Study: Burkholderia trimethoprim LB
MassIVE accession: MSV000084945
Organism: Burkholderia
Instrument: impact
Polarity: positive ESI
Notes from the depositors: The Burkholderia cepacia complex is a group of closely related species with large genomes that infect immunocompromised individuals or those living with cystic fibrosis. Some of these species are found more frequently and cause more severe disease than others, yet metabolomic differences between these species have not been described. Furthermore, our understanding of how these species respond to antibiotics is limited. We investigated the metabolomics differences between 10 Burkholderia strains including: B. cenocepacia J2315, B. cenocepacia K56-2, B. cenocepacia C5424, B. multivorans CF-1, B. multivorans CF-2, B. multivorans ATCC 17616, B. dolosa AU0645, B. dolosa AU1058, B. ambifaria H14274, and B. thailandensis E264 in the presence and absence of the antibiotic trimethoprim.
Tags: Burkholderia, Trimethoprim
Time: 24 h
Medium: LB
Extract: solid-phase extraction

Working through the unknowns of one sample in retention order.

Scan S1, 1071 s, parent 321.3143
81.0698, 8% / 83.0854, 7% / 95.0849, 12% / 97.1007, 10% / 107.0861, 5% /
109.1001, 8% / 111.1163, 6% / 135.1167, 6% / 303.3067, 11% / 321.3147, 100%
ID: Probably FA 22:1, C22H42O2, as [M+H-H2O]+. Estimated probability 0.87.
Peak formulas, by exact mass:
81.0698 C6H9+
83.0854 C6H11+
95.0849 C7H11+
97.1007 C7H13+
107.0861 C8H11+
109.1001 C8H13+
111.1163 C8H15+
135.1167 C10H15+
321.3147 C22H41O+ precursor

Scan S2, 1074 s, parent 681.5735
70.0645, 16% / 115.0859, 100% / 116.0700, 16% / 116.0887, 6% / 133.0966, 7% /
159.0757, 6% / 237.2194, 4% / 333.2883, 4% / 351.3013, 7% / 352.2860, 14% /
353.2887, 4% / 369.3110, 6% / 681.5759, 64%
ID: Tentatively CCCCCCCCCCCCCC(CC(=O)NC(CCCN)C(=O)O)OC(=O)CC(O)CCCCCCCC1CC1CCCCCC or a related isomer (C40H76N2O6, [M+H]+). Estimated probability 0.53.
Structure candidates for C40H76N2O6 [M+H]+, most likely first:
CCCCCCCCCCCCCC(CC(=O)NC(CCCN)C(=O)O)OC(=O)C(O)CCCCCCCCC1CC1CCCCCC 0.30
CCCCCCCCCCCCCC(CC(=O)NC(CCCN)C(=O)O)OC(=O)CC(O)CCCCCCCC1CC1CCCCCC 0.30
none of these 0.40
Peak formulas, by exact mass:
70.0645 C4H8N+
115.0859 C5H11N2O+
116.0700 C5H10NO2+
133.0966 C5H13N2O2+
159.0757 C6H11N2O3+
333.2883 C21H37N2O+
352.2860 C24H36N2+•
369.3110 C21H41N2O3+
681.5759 C40H77N2O6+ precursor

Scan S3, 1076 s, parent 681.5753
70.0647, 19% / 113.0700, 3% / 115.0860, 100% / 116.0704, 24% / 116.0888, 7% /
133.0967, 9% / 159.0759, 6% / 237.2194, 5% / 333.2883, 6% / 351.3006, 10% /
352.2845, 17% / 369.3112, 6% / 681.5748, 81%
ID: Tentatively CCCCCCCCCCCCCC(CC(=O)NC(CCCN)C(=O)O)OC(=O)CC(O)CCCCCCCC1CC1CCCCCC or a related isomer (C40H76N2O6, [M+H]+). Estimated probability 0.53.
Structure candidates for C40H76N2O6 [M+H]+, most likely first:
CCCCCCCCCCCCCC(CC(=O)NC(CCCN)C(=O)O)OC(=O)C(O)CCCCCCCCC1CC1CCCCCC 0.30
CCCCCCCCCCCCCC(CC(=O)NC(CCCN)C(=O)O)OC(=O)CC(O)CCCCCCCC1CC1CCCCCC 0.30
none of these 0.40
Peak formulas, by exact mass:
70.0647 C4H8N+
115.0860 C5H11N2O+
116.0704 C5H10NO2+
133.0967 C5H13N2O2+
159.0759 C6H11N2O3+
333.2883 C21H37N2O+
351.3006 C21H39N2O2+
352.2845 C21H38NO3+
369.3112 C21H41N2O3+
681.5748 C40H77N2O6+ precursor

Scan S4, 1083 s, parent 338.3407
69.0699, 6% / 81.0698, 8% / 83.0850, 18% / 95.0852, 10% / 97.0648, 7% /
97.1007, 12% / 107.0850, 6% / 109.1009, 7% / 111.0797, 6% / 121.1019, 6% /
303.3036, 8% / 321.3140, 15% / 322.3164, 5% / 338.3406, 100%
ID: Ion C22H44NO+, likely [M+H]+ of C22H43NO; structure open. Estimated probability 0.95.
Peak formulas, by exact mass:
69.0699 C5H9+
81.0698 C6H9+
83.0850 C6H11+
95.0852 C7H11+
97.0648 C6H9O+
97.1007 C7H13+
107.0850 C8H11+
109.1009 C8H13+
111.0797 C7H11O+
303.3036 C22H39+
321.3140 C22H41O+
338.3406 C22H44NO+ precursor

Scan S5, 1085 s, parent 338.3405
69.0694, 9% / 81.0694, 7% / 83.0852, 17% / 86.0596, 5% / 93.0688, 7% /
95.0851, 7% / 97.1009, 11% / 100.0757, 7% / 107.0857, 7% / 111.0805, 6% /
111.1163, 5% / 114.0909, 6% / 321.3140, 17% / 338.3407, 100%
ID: A weak lead: FA 22:1 amide, C22H43NO, [M+H]+. Estimated probability 0.55.
Peak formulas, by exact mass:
69.0694 C5H9+
81.0694 C6H9+
83.0852 C6H11+
86.0596 C4H8NO+
93.0688 C7H9+
95.0851 C7H11+
97.1009 C7H13+
100.0757 C5H10NO+
107.0857 C8H11+
111.0805 C7H11O+
111.1163 C8H15+
114.0909 C6H12NO+
321.3140 C22H41O+
338.3407 C22H44NO+ precursor

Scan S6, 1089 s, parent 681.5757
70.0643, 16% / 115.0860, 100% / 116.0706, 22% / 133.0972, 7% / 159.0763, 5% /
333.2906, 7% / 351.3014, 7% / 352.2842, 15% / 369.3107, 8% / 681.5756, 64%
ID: Tentatively CCCCCCCCCCCCCC(CC(=O)NC(CCCN)C(=O)O)OC(=O)CC(O)CCCCCCCC1CC1CCCCCC or a related isomer (C40H76N2O6, [M+H]+). Likely class: Carboxylic acids and derivatives. Estimated probability 0.53.
Structure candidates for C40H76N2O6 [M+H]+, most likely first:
CCCCCCCCCCCCCC(CC(=O)NC(CCCN)C(=O)O)OC(=O)C(O)CCCCCCCCC1CC1CCCCCC 0.30
CCCCCCCCCCCCCC(CC(=O)NC(CCCN)C(=O)O)OC(=O)CC(O)CCCCCCCC1CC1CCCCCC 0.30
none of these 0.40
Peak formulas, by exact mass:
70.0643 C4H8N+
115.0860 C5H11N2O+
116.0706 C5H10NO2+
133.0972 C5H13N2O2+
159.0763 C6H11N2O3+
352.2842 C21H38NO3+
369.3107 C21H41N2O3+
681.5756 C40H77N2O6+ precursor

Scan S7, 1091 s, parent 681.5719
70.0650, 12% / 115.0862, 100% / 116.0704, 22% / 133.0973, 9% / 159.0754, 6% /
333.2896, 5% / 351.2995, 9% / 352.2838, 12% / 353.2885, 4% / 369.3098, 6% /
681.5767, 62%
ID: Tentatively CCCCCCCCCCCCCC(CC(=O)NC(CCCN)C(=O)O)OC(=O)CC(O)CCCCCCCC1CC1CCCCCC or a related isomer (C40H76N2O6, [M+H]+). Estimated probability 0.53.
Structure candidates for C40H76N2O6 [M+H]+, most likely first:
CCCCCCCCCCCCCC(CC(=O)NC(CCCN)C(=O)O)OC(=O)C(O)CCCCCCCCC1CC1CCCCCC 0.30
CCCCCCCCCCCCCC(CC(=O)NC(CCCN)C(=O)O)OC(=O)CC(O)CCCCCCCC1CC1CCCCCC 0.30
none of these 0.40
Peak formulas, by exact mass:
70.0650 C4H8N+
115.0862 C5H11N2O+
116.0704 C5H10NO2+
133.0973 C5H13N2O2+
159.0754 C6H11N2O3+
333.2896 C21H37N2O+
351.2995 C21H39N2O2+
352.2838 C21H38NO3+
369.3098 C21H41N2O3+
681.5767 C40H77N2O6+ precursor

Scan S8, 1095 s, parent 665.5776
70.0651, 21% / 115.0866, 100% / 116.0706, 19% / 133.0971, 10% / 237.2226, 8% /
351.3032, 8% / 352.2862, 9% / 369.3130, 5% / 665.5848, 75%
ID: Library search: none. Ranked ion formulas (unconfirmed): C40H77N2O5+ 0.11. Small ions: 133.0971 C5H13N2O2+, 116.0706 C5H10NO2+, 115.0866 C5H11N2O+, 70.0651 C4H8N+. Often a marker: 70.0651 (proline immonium); isomers are possible.

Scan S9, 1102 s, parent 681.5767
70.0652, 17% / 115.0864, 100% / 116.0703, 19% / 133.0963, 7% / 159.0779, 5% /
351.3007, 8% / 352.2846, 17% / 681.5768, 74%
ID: Tentatively CCCCCCCCCCCCCC(CC(=O)NC(CCCN)C(=O)O)OC(=O)CC(O)CCCCCCCC1CC1CCCCCC or a related isomer (C40H76N2O6, [M+H]+). Estimated probability 0.53.
Structure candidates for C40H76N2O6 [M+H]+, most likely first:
CCCCCCCCCCCCCC(CC(=O)NC(CCCN)C(=O)O)OC(=O)C(O)CCCCCCCCC1CC1CCCCCC 0.30
CCCCCCCCCCCCCC(CC(=O)NC(CCCN)C(=O)O)OC(=O)CC(O)CCCCCCCC1CC1CCCCCC 0.30
none of these 0.40
Peak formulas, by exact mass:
70.0652 C4H8N+
115.0864 C5H11N2O+
116.0703 C5H10NO2+
133.0963 C5H13N2O2+
351.3007 C21H39N2O2+
352.2846 C21H38NO3+
681.5768 C40H77N2O6+ precursor

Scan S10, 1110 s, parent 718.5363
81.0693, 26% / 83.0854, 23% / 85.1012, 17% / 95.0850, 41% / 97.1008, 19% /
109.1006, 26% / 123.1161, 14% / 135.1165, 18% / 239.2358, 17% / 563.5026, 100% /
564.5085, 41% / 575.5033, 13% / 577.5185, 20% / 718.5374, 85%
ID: Probably PE 34:1, C39H76NO8P, as [M+H]+. Estimated probability 0.82.
Peak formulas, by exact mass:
81.0693 C6H9+
83.0854 C6H11+
85.1012 C6H13+
95.0850 C7H11+
97.1008 C7H13+
109.1006 C8H13+
123.1161 C9H15+
135.1165 C10H15+
239.2358 C16H31O+
563.5026 C36H67O4+
575.5033 C37H67O4+
577.5185 C37H69O4+
718.5374 C39H77NO8P+ precursor

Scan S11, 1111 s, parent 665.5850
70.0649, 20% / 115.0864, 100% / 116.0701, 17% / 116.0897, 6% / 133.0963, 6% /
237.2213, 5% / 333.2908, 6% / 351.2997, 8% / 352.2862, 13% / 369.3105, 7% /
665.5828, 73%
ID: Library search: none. No confident formula. Small ions: 133.0963 C5H13N2O2+, 116.0701 C5H10NO2+, 115.0864 C5H11N2O+, 70.0649 C4H8N+. Often a marker: 70.0649 (proline immonium); isomers are possible.

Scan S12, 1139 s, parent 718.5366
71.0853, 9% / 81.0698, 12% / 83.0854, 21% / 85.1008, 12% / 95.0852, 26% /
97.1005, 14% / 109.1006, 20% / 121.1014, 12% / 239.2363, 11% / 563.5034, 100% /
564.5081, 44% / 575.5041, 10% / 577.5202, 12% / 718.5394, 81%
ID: Probably PE 34:1, C39H76NO8P, as [M+H]+. Estimated probability 0.81.
Peak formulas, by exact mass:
71.0853 C5H11+
81.0698 C6H9+
83.0854 C6H11+
85.1008 C6H13+
95.0852 C7H11+
97.1005 C7H13+
109.1006 C8H13+
121.1014 C9H13+
239.2363 C16H31O+
563.5034 C36H67O4+
575.5041 C37H67O4+
718.5394 C39H77NO8P+ precursor

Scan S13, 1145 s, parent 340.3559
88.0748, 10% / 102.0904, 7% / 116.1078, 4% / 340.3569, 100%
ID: Tentatively Docosanamide, CCCCCCCCCCCCCCCCCCCCCC(N)=O or a related isomer (C22H45NO, [M+H]+). Likely class: Fatty Acyls. Estimated probability 0.69.
Structure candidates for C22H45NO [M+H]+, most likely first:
Docosanamide, CCCCCCCCCCCCCCCCCCCCCC(N)=O 0.69
amylamine-C17:0, CCCCCCCCCCCCCCCCC(=O)NCCCCC 0.03
none of these 0.28
Peak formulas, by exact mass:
88.0748 C4H10NO+
102.0904 C5H12NO+
340.3569 C22H46NO+ precursor

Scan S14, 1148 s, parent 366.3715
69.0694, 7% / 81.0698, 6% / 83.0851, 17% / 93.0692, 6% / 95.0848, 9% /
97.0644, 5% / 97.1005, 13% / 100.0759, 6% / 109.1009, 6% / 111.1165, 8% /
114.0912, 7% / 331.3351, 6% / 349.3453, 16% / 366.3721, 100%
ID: Ion C24H48NO+, likely [M+H]+ of C24H47NO; structure open. Likely class: Fatty Acyls. Estimated probability 0.91.
Peak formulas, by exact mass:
69.0694 C5H9+
81.0698 C6H9+
83.0851 C6H11+
93.0692 C7H9+
95.0848 C7H11+
97.0644 C6H9O+
97.1005 C7H13+
100.0759 C5H10NO+
109.1009 C8H13+
111.1165 C8H15+
114.0912 C6H12NO+
331.3351 C24H43+
349.3453 C24H45O+
366.3721 C24H48NO+ precursor

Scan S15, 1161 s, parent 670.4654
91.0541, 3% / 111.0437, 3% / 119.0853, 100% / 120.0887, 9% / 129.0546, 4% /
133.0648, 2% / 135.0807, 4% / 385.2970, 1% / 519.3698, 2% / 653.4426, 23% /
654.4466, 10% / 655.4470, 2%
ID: Ion formula probably C40H64NO7+. Estimated probability 0.77.
Peak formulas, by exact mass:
119.0853 C9H11+

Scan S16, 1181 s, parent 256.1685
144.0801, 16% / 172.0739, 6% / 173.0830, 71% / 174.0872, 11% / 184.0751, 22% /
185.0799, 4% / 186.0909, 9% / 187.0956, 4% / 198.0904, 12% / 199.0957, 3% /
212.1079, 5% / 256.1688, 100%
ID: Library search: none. Ranked ion formulas (unconfirmed): C17H22NO+ 0.92. The first would be C17H21NO as [M+H]+. Under C17H22NO+: assigned ions: 198.0904 C13H12NO+, 186.0909 C12H12NO+, 184.0751 C12H10NO+, 144.0801 C10H10N+.

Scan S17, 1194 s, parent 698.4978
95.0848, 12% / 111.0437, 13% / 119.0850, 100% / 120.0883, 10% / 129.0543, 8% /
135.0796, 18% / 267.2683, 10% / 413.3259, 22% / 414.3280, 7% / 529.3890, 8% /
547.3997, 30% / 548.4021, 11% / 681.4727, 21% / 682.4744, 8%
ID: Ion formula probably C42H68NO7+. Estimated probability 0.64.
Peak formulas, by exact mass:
95.0848 C7H11+
111.0437 C6H7O2+
119.0850 C9H11+
129.0543 C6H9O3+
135.0796 C9H11O+
267.2683 C18H35O+
413.3259 C24H45O5+
529.3890 C33H53O5+
681.4727 C42H65O7+

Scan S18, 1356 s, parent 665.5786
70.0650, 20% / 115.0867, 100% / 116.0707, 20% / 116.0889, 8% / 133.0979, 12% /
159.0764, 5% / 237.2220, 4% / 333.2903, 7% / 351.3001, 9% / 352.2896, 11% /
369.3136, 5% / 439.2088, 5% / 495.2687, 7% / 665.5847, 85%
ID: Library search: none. No confident formula. Small ions: 159.0764 C6H11N2O3+, 116.0707 C5H10NO2+, 115.0867 C5H11N2O+, 70.0650 C4H8N+. Often a marker: 70.0650 (proline immonium); isomers are possible.
